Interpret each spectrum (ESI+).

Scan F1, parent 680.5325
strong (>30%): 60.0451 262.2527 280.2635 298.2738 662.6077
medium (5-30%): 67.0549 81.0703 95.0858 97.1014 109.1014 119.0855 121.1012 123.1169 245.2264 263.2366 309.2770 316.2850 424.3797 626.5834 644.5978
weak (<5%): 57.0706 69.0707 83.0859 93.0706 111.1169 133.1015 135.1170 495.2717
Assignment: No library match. No formula scored well. Small ions: 123.1169 C9H15+, 121.1012 C9H13+, 119.0855 C9H11+, 109.1014 C8H13+, 97.1014 C7H13+, 95.0858 C7H11+, 81.0703 C6H9+. RT 485 s.

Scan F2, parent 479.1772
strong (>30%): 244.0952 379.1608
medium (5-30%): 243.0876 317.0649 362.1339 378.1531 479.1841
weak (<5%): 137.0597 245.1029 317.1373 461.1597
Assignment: Tentative composition C21H27N4O9+. RT 245 s.
Peak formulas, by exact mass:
  317.0649 = C14H11N3O6+•
  378.1531 = C17H22N4O6+•
  379.1608 = C17H23N4O6+ loss of C4H4O3

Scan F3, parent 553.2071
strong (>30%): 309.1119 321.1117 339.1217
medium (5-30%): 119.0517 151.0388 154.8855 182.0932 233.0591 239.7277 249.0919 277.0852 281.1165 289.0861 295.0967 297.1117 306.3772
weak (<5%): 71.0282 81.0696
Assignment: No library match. No formula scored well. Small ions: 151.0388 C8H7O3+. RT 389 s.

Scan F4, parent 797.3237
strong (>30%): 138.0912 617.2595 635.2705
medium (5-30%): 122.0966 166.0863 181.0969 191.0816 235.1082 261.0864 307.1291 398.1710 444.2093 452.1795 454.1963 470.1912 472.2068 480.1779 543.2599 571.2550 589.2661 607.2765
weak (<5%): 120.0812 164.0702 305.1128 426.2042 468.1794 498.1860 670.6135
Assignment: Tentative composition C38H53O18+. Another ion of the same compound would help confirm this. RT 273 s.

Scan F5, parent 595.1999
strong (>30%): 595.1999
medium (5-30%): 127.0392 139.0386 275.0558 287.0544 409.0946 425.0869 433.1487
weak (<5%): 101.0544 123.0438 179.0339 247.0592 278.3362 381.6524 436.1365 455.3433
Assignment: Tentative composition C26H36NaO14+. RT 139 s.
Peak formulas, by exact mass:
  123.0438 = C7H7O2+
  127.0392 = C6H7O3+
  139.0386 = C7H7O3+
  179.0339 = C9H7O4+
  275.0558 = C14H11O6+
  436.1365 = C21H24O10+•
  595.1999 = C26H36NaO14+ (precursor)

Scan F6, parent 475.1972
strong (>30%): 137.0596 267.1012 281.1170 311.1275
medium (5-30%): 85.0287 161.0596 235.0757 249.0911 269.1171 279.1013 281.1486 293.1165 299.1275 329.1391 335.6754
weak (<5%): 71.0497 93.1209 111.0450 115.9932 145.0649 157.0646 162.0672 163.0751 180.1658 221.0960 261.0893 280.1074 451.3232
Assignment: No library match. Formula candidates: C26H27N4O5+ (88% of fragment height); C25H31O9+ (85% of fragment height). Losses from the precursor: C6H10O4 to 329.1391. Small ions: 85.0287 C4H5O2+. RT 349 s.

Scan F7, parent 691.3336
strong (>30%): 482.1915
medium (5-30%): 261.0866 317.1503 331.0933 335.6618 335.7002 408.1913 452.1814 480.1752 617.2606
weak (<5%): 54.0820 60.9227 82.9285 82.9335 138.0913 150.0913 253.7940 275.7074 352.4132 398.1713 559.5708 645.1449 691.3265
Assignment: Tentative composition C37H47N4O9+. Another ion of the same compound would help confirm this. RT 373 s.
Peak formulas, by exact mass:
  150.0913 = C9H12NO+
  261.0866 = C13H13N2O4+
  317.1503 = C17H21N2O4+
  331.0933 = C16H15N2O6+
  398.1713 = C21H24N3O5+
  408.1913 = C23H26N3O4+
  452.1814 = C24H26N3O6+
  482.1915 = C25H28N3O7+
  617.2606 = C33H37N4O8+ loss of C4H10O
  691.3265 = C37H47N4O9+ (precursor)

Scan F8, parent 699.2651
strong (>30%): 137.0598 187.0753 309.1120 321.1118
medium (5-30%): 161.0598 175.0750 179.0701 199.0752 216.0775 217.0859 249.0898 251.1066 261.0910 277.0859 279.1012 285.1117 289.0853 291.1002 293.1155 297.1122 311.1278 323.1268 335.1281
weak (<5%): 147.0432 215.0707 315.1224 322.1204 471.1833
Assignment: Ion C36H43O14+, likely [M+H]+ of C36H42O14; structure open. RT 388 s.
Peak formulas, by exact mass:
  137.0598 = C8H9O2+
  161.0598 = C10H9O2+
  175.0750 = C11H11O2+
  179.0701 = C10H11O3+
  187.0753 = C12H11O2+
  199.0752 = C13H11O2+
  217.0859 = C13H13O3+
  251.1066 = C17H15O2+
  261.0910 = C18H13O2+
  277.0859 = C18H13O3+
  279.1012 = C18H15O3+
  285.1117 = C17H17O4+
  297.1122 = C18H17O4+
  309.1120 = C19H17O4+
  311.1278 = C19H19O4+
  315.1224 = C18H19O5+
  321.1118 = C20H17O4+
  335.1281 = C21H19O4+

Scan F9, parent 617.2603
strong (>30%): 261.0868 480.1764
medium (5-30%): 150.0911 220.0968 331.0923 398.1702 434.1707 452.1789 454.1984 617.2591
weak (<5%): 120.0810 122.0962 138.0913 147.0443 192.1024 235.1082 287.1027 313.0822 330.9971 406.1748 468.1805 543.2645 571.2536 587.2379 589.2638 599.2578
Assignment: Ion C33H37N4O8+, likely [M+H]+ of C33H36N4O8; structure open. Likely class: Tetrapyrroles and derivatives. RT 301 s.
Peak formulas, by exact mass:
  150.0911 = C9H12NO+
  220.0968 = C12H14NO3+
  261.0868 = C13H13N2O4+
  331.0923 = C16H15N2O6+
  434.1707 = C24H24N3O5+ loss of C9H13NO3
  454.1984 = C24H28N3O6+ loss of C9H9NO2
  480.1764 = C25H26N3O7+ loss of C8H11NO
  617.2591 = C33H37N4O8+ (precursor)

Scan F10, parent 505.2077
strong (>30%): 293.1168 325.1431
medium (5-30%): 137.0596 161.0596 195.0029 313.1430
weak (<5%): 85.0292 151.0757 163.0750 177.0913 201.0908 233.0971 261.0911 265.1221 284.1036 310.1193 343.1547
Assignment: Tentative composition C26H33O10+. A better scan would help confirm this. RT 403 s.
Peak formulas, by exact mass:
  137.0596 = C8H9O2+
  161.0596 = C10H9O2+
  265.1221 = C18H17O2+
  293.1168 = C19H17O3+
  313.1430 = C19H21O4+ loss of C7H12O6
  325.1431 = C20H21O4+ loss of C6H12O6

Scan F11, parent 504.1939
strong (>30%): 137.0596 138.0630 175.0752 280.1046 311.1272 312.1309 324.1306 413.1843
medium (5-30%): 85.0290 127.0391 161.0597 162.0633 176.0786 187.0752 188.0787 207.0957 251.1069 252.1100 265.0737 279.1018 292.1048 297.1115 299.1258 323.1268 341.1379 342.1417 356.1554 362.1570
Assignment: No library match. No formula scored well. Losses from the precursor: C6H10O5 to 342.1417, C6H12O6 to 324.1306. Small ions: 127.0391 C6H7O3+, 85.0290 C4H5O2+. RT 320 s.

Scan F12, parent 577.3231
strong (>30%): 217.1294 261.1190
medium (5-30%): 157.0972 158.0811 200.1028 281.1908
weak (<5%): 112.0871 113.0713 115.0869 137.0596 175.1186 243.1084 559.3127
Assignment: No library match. Formula candidates: C29H45N4O8+ (88% of fragment height). Small ions: 158.0811 C7H12NO3+, 157.0972 C7H13N2O2+. RT 283 s.

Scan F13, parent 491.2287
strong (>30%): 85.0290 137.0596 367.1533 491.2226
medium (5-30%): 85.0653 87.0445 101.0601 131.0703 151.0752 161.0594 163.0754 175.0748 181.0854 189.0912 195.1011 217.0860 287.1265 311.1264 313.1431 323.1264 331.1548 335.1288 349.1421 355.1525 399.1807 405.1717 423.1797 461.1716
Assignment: Tentative composition C26H35O9+. A better scan would help confirm this. RT 304 s.
Peak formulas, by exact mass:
  85.0290 = C4H5O2+
  85.0653 = C5H9O+
  87.0445 = C4H7O2+
  101.0601 = C5H9O2+
  131.0703 = C6H11O3+
  137.0596 = C8H9O2+
  151.0752 = C9H11O2+
  161.0594 = C10H9O2+
  163.0754 = C10H11O2+
  175.0748 = C11H11O2+
  181.0854 = C10H13O3+
  189.0912 = C12H13O2+
  195.1011 = C11H15O3+
  217.0860 = C13H13O3+
  313.1431 = C19H21O4+ loss of C7H14O5
  331.1548 = C19H23O5+ loss of C7H12O4
  399.1807 = C23H27O6+ loss of C3H8O3
  423.1797 = C25H27O6+ loss of CH8O3
  491.2226 = C26H35O9+ (precursor)

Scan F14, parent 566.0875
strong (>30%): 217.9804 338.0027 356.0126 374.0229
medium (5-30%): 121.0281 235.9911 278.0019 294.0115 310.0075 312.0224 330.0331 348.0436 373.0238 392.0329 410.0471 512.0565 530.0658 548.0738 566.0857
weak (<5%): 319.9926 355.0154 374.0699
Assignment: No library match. No formula scored well. Losses from the precursor: 3 H2O to 512.0565. RT 137 s.

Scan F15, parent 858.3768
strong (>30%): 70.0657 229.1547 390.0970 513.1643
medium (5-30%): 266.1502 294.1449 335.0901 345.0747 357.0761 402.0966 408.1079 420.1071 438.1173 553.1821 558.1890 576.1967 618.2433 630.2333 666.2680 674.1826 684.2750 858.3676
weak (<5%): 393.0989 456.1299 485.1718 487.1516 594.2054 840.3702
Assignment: Tentative composition C41H56N5O15+. Another ion of the same compound would help confirm this. RT 270 s.
Peak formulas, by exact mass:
  70.0657 = C4H8N+
  229.1547 = C11H21N2O3+
  266.1502 = C13H20N3O3+
  294.1449 = C14H20N3O4+
  357.0761 = C22H13O5+
  390.0970 = C22H16NO6+
  408.1079 = C22H18NO7+
  420.1071 = C21H16N4O6+•
  513.1643 = C26H27NO10+•
  553.1821 = C28H29N2O10+
  558.1890 = C18H32N5O15+
  576.1967 = C27H32N2O12+•
  594.2054 = C25H32N5O12+
  674.1826 = C30H32N3O15+ loss of C11H24N2

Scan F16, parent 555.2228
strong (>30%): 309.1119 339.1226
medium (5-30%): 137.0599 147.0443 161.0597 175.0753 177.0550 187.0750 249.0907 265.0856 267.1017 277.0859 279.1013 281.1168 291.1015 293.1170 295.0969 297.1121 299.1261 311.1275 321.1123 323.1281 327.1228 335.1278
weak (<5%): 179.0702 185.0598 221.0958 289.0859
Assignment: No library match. Formula candidates: C30H35O10+ (93% of fragment height). Top candidate: [M+H]+ of C30H34O10. If C30H35O10+: peaks explained: 339.1226 C20H19O5+, 335.1278 C21H19O4+, 327.1228 C19H19O5+, 323.1281 C20H19O4+, 321.1123 C20H17O4+, 311.1275 C19H19O4+, 309.1119 C19H17O4+, 297.1121 C18H17O4+, 295.0969 C18H15O4+, 293.1170 C19H17O3+, 291.1015 C19H15O3+, 289.0859 C19H13O3+, 281.1168 C18H17O3+, 279.1013 C18H15O3+, 277.0859 C18H13O3+, 267.1017 C17H15O3+, 265.0856 C17H13O3+, 249.0907 C17H13O2+, 187.0750 C12H11O2+, 179.0702 C10H11O3+, 177.0550 C10H9O3+, 175.0753 C11H11O2+, 161.0597 C10H9O2+, 147.0443 C9H7O2+, 137.0599 C8H9O2+. RT 369 s.

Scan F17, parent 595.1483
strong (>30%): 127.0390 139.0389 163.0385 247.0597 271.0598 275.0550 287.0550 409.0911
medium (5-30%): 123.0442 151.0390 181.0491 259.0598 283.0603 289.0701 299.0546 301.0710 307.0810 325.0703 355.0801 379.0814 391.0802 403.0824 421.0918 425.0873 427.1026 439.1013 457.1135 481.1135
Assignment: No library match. No formula scored well. Small ions: 151.0390 C8H7O3+, 139.0389 C7H7O3+, 127.0390 C6H7O3+, 123.0442 C7H7O2+. RT 214 s.

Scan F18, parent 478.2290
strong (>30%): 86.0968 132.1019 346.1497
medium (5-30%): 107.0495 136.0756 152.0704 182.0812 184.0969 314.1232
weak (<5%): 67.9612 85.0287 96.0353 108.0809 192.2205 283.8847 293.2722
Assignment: Tentative composition C21H36NO11+. A better scan would help confirm this. RT 138 s.
Peak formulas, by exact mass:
  85.0287 = C4H5O2+
  86.0968 = C5H12N+
  107.0495 = C7H7O+
  108.0809 = C7H10N+
  132.1019 = C6H14NO2+
  136.0756 = C8H10NO+
  152.0704 = C8H10NO2+
  182.0812 = C9H12NO3+
  184.0969 = C9H14NO3+
  314.1232 = C14H20NO7+ loss of C7H16O4
  346.1497 = C15H24NO8+ loss of C6H12O3

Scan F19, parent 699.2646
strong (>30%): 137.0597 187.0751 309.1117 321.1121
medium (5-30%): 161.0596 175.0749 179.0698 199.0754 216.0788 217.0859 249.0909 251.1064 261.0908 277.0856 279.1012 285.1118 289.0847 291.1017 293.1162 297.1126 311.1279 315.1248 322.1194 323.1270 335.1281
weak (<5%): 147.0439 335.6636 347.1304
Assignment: Ion C36H43O14+, likely [M+H]+ of C36H42O14; structure open. RT 322 s.
Peak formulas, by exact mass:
  137.0597 = C8H9O2+
  147.0439 = C9H7O2+
  161.0596 = C10H9O2+
  175.0749 = C11H11O2+
  179.0698 = C10H11O3+
  187.0751 = C12H11O2+
  199.0754 = C13H11O2+
  217.0859 = C13H13O3+
  249.0909 = C17H13O2+
  251.1064 = C17H15O2+
  261.0908 = C18H13O2+
  277.0856 = C18H13O3+
  279.1012 = C18H15O3+
  285.1118 = C17H17O4+
  291.1017 = C19H15O3+
  297.1126 = C18H17O4+
  309.1117 = C19H17O4+
  311.1279 = C19H19O4+
  321.1121 = C20H17O4+
  335.1281 = C21H19O4+

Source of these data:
Source: Ginkgo biloba
Instrument: Orbitrap Fusion
Setting: botanical garden, adult live plants
Material: leaf
Dataset: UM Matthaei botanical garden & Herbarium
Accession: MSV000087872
